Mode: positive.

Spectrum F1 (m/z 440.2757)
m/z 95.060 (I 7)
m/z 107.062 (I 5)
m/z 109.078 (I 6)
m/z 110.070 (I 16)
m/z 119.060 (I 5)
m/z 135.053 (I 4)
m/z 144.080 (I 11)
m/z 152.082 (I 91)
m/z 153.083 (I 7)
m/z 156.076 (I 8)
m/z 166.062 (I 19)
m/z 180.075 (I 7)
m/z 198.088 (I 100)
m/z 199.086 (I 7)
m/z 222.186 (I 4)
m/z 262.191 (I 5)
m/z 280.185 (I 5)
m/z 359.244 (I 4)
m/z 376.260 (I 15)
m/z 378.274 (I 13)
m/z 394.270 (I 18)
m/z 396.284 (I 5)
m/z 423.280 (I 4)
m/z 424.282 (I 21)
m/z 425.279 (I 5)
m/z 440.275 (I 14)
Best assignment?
Precursor loses CH2O2 to 394.270, CH2O2 + H2O to 376.260. Small ions: 156.076 C6H10N3O2+, 95.060 C5H7N2+. Candidate ion formulas, none certain: C22H38N3O6+ 0.88. Top candidate: [M+H]+ of C22H37N3O6. Retention time: 268 s.

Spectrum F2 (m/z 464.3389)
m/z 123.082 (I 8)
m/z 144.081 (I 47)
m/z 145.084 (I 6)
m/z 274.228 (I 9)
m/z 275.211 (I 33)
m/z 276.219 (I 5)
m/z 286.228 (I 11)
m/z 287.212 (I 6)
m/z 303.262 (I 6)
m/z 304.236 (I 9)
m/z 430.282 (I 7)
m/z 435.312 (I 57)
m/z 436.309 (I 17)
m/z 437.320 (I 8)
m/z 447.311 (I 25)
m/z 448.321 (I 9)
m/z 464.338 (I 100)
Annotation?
Precursor loses NH3 to 447.311, C2H4 to 436.309. Tentative composition C28H42N5O+. Retention time: 269 s.

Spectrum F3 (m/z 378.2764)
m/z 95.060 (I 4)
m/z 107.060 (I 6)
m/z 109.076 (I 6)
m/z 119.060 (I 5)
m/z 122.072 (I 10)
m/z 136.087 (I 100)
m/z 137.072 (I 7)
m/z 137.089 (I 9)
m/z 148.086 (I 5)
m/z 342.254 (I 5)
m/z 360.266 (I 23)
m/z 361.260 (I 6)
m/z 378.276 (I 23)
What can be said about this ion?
Precursor loses H2O to 360.266. Small ions: 136.087 C7H10N3+, 122.072 C6H8N3+, 109.076 C6H9N2+, 107.060 C6H7N2+. Candidate ion formulas, none certain: C21H36N3O3+ 0.54. Top candidate: [M+H]+ of C21H35N3O3. Retention time: 273 s.

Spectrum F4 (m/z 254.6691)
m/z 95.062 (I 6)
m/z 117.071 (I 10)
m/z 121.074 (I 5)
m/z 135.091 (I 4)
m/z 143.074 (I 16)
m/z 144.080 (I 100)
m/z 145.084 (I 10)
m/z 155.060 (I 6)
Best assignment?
No annotation. Retention time: 278 s.

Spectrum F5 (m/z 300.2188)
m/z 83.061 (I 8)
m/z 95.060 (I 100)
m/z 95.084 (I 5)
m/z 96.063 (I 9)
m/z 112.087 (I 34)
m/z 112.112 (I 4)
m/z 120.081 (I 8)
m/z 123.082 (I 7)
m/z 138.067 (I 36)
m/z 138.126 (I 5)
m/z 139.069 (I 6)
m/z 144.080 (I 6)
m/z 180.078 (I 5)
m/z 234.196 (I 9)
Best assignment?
Tentative composition C17H26N5+. Retention time: 291 s.

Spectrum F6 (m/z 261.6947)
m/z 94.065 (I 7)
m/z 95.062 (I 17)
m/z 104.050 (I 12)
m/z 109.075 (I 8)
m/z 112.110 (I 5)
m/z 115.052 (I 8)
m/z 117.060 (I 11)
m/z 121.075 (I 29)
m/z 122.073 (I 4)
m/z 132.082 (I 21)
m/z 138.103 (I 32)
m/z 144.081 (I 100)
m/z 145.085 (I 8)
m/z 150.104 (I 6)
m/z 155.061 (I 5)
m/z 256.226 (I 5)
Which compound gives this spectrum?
No annotation. Retention time: 292 s.

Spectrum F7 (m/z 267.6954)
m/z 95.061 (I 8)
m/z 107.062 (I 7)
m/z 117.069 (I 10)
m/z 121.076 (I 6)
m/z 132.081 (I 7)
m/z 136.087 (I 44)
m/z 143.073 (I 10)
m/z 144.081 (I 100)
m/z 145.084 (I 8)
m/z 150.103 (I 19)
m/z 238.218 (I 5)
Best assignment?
Unknown. Retention time: 293 s.

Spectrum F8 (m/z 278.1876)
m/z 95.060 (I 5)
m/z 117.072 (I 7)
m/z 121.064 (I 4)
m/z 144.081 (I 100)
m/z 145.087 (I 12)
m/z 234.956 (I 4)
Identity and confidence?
Small ions: 95.060 C5H7N2+. Retention time: 295 s.

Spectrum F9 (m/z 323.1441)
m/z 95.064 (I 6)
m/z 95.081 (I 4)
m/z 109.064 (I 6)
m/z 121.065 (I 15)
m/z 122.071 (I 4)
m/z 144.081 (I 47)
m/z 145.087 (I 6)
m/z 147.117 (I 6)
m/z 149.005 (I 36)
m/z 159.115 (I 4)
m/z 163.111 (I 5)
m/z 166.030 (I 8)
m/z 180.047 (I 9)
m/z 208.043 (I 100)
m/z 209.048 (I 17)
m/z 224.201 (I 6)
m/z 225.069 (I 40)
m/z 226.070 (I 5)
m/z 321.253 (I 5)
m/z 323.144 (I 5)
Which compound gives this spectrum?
Small ions: 147.117 C11H15+, 121.065 C8H9O+. Retention time: 302 s.

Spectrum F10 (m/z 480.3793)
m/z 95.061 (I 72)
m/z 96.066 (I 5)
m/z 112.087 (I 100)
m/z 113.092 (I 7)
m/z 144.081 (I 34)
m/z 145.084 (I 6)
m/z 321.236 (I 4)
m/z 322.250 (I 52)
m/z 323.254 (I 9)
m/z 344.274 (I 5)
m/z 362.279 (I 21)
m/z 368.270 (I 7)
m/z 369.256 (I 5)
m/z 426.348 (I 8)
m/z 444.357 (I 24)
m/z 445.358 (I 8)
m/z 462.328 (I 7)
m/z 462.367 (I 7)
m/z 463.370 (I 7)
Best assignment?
Small ions: 112.087 C5H10N3+, 95.061 C5H7N2+. Candidate ion formulas, none certain: C27H50N3O4+ 0.38. Retention time: 310 s.

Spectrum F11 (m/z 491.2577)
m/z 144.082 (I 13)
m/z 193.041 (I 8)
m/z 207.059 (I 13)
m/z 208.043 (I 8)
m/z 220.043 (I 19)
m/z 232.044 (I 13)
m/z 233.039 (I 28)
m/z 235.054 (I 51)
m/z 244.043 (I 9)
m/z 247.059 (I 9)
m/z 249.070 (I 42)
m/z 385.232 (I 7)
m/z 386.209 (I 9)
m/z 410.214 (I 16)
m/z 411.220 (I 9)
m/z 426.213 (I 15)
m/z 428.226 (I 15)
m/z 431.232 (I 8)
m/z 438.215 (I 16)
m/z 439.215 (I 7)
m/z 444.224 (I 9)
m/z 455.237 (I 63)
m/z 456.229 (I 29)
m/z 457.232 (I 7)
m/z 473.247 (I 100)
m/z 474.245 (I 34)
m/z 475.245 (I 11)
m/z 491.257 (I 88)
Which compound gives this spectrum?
Precursor loses H2O to 473.247, 2 H2O to 455.237. Tentative composition C26H39N2O5S+. Retention time: 316 s.

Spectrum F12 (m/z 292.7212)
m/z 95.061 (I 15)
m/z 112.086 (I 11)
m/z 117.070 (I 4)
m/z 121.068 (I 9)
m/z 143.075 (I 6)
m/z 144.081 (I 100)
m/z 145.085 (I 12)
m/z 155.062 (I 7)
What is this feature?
No annotation. Retention time: 317 s.

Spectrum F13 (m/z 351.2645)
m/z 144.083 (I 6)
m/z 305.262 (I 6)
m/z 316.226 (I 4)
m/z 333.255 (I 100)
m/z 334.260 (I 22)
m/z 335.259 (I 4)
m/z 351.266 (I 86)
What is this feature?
Precursor loses H2O to 333.255. Candidate ion formulas, none certain: C20H35N2O3+ 0.85. Top candidate: [M+H]+ of C20H34N2O3. Retention time: 320 s.

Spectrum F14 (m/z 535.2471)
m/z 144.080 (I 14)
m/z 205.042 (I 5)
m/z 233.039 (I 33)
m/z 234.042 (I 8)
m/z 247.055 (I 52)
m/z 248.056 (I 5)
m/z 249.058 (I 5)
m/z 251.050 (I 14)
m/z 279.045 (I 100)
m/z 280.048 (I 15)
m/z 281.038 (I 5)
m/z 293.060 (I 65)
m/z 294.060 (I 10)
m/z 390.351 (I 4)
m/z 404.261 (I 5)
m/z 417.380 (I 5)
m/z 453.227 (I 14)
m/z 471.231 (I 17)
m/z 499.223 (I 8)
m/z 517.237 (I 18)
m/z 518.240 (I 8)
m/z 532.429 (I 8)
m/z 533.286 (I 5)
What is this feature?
Precursor loses H2O to 517.237, CH2O2 + H2O to 471.231. Candidate ion formulas, none certain: C27H39N2O7S+ 0.15. Retention time: 320 s.

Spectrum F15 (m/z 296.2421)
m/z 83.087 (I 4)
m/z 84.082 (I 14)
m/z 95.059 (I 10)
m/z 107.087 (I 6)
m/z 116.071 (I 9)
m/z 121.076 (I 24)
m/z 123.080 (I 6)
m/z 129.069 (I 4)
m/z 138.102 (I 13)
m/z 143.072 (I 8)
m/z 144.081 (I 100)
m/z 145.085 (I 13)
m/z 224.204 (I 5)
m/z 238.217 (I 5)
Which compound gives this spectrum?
Small ions: 138.102 C7H12N3+. Retention time: 321 s.

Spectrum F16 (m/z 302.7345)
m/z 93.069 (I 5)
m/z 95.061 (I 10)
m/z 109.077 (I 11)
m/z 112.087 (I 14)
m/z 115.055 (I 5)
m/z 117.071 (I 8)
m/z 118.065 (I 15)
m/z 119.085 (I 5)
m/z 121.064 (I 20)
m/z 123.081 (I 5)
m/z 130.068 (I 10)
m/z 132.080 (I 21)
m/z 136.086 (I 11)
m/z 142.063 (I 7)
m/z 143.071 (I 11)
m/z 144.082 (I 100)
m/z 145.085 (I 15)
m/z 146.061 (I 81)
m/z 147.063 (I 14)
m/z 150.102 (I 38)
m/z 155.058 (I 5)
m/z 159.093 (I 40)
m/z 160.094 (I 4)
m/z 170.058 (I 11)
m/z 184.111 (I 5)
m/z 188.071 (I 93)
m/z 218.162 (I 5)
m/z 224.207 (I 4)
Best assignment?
Small ions: 95.061 C5H7N2+. Retention time: 322 s.

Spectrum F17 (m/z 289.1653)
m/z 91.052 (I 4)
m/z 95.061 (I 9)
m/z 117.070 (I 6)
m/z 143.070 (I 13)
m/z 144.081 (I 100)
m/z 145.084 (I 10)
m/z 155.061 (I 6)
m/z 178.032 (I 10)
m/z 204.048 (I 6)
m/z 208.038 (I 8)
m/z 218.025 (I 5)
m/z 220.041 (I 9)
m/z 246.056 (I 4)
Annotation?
Small ions: 143.070 C7H11O3+, 95.061 C5H7N2+. Retention time: 324 s.

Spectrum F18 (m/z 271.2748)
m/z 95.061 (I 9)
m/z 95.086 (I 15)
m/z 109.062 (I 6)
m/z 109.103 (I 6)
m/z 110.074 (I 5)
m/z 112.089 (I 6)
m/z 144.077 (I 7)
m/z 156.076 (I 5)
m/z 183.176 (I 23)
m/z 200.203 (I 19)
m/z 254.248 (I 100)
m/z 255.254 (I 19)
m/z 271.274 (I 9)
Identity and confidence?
Precursor loses NH3 to 254.248. Tentative composition C16H35N2O+. The call may need more than this one scan. Retention time: 329 s.
Possible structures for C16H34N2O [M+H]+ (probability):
putrescine-C12:0, CCCCCCCCCCCC(=O)NCCCCN, p=0.52
none of these, p=0.48

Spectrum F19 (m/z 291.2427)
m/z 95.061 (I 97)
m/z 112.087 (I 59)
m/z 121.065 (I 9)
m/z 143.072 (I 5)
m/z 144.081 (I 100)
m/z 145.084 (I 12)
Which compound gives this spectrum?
Small ions: 121.065 C8H9O+, 95.061 C5H7N2+. Retention time: 332 s.

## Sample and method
Mass spectrometer: maXis
Run type: standard
Method: LC-MS/MS positive mode, maXis Q-ToF
Material: synthetic N-acyl amide mixture from C22:2 fatty acid
Dataset: Synthetic mixtures of acyl amides
Tags: acyl amides, lipid
Accession: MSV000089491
